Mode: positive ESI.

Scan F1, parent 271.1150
57.070 2 C4H9+
58.066 5
69.070 2 C5H9+
81.070 3 C6H9+
95.086 2 C7H11+
109.101 2 C8H13+
119.086 3 C9H11+
123.117 3 C9H15+
173.096 5 C12H13O+ (loss of C5H6S)
187.076 5
187.112 5 C13H15O+ (loss of C4H4S)
195.138 5
202.108 2
209.134 2 C16H17+ (loss of CH2OS)
211.058 9 C14H11S+ (loss of C3H8O)
225.074 8 C15H13S+ (loss of C2H6O)
229.162 7
230.154 13
231.179 2
238.081 8 C16H14S+•
239.088 10 C16H15S+ (loss of CH4O)
243.175 3
253.104 23 C17H17S+ (loss of H2O)
253.159 8
253.182 2
254.112 35 C17H18S+•
258.170 3
271.115 100 C17H19OS+ (precursor)
ID: Best ion formula, uncertain: C17H19OS+. This spectrum alone may not be enough to confirm it. It comes off at 3.8 min.

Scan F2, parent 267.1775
57.070 1 C4H9+
77.006 2 C2H5OS+
81.070 3 C6H9+
83.086 2 C6H11+
85.065 2 C5H9O+
93.070 1 C7H9+
95.086 4 C7H11+
105.070 1 C8H9+
107.049 2 C7H7O+
107.086 4 C8H11+
109.101 9 C8H13+
119.086 2 C9H11+
121.065 4 C8H9O+
121.101 6 C9H13+
123.117 5 C9H15+
133.102 2 C10H13+
135.117 4 C10H15+
147.117 2 C11H15+
161.133 2 C12H17+
177.164 2 C13H21+ (loss of C3H6OS)
191.180 3 C14H23+ (loss of C2H4OS)
217.196 6 C16H25+ (loss of H2OS)
225.091 3
239.106 3
249.128 2
250.123 3
252.115 2
267.178 100 C16H27OS+ (precursor)
ID: Best ion formula, uncertain: C16H27OS+. It comes off at 3.8 min.

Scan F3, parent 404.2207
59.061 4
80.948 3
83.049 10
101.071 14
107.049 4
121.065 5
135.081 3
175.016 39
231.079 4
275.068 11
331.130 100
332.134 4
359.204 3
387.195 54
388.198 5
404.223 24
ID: Reads as metal adduct ion. It comes off at 3.8 min.

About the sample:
Source given for the study: environmental samples
Mass spectrometer: Q Exactive
Preparation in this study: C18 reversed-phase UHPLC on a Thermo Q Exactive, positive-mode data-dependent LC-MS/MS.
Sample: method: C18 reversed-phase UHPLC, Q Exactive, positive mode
Data set: EMP 500 Metabolomics
